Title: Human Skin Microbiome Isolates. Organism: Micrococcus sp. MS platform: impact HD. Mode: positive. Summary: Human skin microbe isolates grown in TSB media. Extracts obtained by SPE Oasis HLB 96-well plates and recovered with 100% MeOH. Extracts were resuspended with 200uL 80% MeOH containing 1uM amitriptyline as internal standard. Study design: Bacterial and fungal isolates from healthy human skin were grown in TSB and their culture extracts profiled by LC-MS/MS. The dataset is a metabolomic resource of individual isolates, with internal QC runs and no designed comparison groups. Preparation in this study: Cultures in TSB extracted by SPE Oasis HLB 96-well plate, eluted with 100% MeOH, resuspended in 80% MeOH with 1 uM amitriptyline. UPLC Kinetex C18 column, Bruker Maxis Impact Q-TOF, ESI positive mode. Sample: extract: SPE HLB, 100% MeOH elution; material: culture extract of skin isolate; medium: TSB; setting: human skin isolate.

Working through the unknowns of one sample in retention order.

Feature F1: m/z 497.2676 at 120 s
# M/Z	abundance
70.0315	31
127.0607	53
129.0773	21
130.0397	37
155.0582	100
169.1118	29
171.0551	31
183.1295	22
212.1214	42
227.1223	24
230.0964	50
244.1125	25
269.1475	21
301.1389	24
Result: By mass alone: 130.0397 C7H4N3+. No confident formula. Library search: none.

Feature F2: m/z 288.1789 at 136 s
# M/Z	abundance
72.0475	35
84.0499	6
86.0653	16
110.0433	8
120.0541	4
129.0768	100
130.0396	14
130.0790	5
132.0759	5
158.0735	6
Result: Likely magnesium adduct ion: MgC13H28O5+.

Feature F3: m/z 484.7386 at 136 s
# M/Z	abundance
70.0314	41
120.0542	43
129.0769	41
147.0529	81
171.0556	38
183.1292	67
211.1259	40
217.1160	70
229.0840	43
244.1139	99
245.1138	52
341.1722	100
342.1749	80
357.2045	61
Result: No confident formula. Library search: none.

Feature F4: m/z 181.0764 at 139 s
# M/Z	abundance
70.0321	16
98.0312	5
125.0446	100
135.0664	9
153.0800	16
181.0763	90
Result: Mass differences fit CO to 153.0800. No confident formula. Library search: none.

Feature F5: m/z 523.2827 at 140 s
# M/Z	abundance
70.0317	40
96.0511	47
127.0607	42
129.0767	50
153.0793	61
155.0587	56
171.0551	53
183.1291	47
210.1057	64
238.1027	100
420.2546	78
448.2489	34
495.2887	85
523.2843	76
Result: Mass differences fit C2H5NO2 to 448.2489. No confident formula. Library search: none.

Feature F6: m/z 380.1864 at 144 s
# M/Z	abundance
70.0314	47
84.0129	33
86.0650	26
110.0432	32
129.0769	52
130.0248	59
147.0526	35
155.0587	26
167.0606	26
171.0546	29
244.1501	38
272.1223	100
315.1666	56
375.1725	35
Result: No confident formula. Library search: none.

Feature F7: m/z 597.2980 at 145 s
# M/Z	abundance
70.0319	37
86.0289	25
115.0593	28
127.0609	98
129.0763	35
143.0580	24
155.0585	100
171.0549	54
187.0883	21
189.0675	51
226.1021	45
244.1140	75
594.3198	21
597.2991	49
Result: No confident formula. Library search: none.

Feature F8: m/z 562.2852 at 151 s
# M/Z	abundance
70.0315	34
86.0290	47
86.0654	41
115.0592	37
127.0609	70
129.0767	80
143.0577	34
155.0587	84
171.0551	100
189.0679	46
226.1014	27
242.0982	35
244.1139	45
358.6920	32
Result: No confident formula. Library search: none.

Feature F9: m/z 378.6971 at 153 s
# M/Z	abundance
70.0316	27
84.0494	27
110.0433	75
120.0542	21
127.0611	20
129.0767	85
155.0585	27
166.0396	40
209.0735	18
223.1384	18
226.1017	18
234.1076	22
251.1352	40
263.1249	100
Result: No confident formula. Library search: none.

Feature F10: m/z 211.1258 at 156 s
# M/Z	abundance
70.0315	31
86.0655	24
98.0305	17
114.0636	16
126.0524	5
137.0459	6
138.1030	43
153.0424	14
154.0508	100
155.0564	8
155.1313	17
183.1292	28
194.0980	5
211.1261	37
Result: No confident formula. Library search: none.

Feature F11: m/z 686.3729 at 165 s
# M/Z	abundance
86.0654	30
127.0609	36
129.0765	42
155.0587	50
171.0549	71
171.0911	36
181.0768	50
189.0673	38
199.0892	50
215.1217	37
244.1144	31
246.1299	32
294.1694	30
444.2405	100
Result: By mass alone: 171.0911 C11H11N2+. No confident formula. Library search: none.

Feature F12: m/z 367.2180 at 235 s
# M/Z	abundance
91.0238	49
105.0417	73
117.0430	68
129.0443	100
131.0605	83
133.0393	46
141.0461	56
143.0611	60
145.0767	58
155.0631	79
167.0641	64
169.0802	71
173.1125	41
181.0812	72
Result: By mass alone: 131.0605 C8H7N2+, 129.0443 C8H5N2+. No confident formula. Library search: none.

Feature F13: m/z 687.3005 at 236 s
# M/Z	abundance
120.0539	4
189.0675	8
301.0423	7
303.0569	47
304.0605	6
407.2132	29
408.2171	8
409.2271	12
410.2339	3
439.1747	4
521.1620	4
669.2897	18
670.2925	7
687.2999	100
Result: C34H48NaO13+; most likely C34H48O13 as [M+Na]+. No structure assigned.

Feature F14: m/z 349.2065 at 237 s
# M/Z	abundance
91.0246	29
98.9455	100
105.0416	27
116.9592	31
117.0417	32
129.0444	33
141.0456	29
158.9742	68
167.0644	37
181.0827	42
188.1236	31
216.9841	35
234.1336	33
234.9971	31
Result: By mass alone: 129.0444 C8H5N2+. No confident formula. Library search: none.

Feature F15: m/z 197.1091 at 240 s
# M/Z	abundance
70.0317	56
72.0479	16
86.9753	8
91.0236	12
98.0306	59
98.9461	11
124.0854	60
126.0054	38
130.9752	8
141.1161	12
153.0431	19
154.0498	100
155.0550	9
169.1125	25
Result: No confident formula. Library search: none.

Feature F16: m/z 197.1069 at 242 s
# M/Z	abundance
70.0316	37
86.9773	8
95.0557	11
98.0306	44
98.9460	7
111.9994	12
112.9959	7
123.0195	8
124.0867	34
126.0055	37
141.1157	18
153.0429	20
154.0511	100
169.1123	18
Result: Mass differences fit CO to 169.1123. No confident formula. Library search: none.

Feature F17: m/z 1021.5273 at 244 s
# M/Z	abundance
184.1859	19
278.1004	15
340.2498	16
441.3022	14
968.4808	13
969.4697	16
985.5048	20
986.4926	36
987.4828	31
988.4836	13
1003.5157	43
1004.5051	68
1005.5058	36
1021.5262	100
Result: Mass differences fit H2O to 1003.5157, 2 H2O to 985.5048. No confident formula. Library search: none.

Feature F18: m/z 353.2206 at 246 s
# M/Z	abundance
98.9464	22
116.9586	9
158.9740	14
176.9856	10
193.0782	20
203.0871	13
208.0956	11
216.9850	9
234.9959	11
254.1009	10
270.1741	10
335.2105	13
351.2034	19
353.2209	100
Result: No confident formula. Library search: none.

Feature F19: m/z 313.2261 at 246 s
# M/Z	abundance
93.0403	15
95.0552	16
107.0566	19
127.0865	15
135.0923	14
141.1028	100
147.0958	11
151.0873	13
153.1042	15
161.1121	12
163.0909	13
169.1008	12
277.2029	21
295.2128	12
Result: By mass alone: 169.1008 C13H13+, 141.1028 C7H13N2O+, 127.0865 C6H11N2O+. No confident formula. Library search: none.

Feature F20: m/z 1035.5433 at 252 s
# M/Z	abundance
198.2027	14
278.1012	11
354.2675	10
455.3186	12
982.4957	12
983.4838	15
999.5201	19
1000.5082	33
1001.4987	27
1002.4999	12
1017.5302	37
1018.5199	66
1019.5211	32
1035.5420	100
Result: Mass differences fit H2O to 1017.5302, 2 H2O to 999.5201. No confident formula. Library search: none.

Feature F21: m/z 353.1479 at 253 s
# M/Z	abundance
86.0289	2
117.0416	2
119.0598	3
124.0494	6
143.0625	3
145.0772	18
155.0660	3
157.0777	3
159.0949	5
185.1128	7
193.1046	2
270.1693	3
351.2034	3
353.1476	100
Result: Ion formula probably C18H22N2NaO4+. This scan alone may not settle the call.

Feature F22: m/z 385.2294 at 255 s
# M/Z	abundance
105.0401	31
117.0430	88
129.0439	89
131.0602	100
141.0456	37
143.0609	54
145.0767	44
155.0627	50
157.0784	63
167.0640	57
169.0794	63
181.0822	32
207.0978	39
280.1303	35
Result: By mass alone: 143.0609 C9H7N2+, 131.0602 C8H7N2+. No confident formula. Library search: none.

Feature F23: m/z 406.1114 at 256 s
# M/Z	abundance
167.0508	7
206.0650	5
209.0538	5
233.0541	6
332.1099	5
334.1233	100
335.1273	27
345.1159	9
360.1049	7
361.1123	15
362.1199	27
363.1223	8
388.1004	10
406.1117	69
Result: Mass differences fit CO2 to 362.1199. No confident formula. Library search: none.

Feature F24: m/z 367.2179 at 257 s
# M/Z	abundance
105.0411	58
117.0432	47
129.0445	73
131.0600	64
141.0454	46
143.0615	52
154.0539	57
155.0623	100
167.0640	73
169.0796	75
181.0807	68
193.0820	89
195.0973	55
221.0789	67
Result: By mass alone: 131.0600 C8H7N2+, 129.0445 C8H5N2+. No confident formula. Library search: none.

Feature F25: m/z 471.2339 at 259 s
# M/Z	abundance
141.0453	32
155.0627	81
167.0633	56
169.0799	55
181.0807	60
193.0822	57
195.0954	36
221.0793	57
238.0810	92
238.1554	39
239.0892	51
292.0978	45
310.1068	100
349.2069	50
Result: By mass alone: 141.0453 C9H5N2+. No confident formula. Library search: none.

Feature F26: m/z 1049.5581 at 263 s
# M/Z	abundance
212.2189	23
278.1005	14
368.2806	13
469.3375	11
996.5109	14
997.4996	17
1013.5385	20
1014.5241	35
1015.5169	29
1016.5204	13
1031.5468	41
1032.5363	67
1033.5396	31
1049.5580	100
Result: Ion formula probably C54H73N12O10+. This scan alone may not settle the call.
Peak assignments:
  278.1005 = C10H12N7O3+
  996.5109 = C54H66N11O8+
  1013.5385 = C54H69N12O8+
  1015.5169 = C53H67N12O9+
  1031.5468 = C54H71N12O9+
  1049.5580 = C54H73N12O10+ precursor

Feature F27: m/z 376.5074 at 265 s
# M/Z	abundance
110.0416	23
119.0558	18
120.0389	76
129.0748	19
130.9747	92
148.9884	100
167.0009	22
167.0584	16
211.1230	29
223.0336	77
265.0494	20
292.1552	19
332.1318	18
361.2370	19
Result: Likely inorganic or metal-containing ion. This scan alone may not settle the call.

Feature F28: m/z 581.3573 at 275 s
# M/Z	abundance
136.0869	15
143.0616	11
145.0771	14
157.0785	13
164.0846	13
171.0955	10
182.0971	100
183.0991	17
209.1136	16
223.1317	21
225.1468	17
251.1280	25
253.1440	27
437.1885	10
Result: By mass alone: 136.0869 C7H10N3+. No confident formula. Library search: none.

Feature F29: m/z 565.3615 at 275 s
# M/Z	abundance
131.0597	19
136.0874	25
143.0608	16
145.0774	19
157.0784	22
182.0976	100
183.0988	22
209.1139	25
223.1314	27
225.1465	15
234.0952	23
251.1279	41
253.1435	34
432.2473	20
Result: By mass alone: 143.0608 C9H7N2+, 136.0874 C7H10N3+. No confident formula. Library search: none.
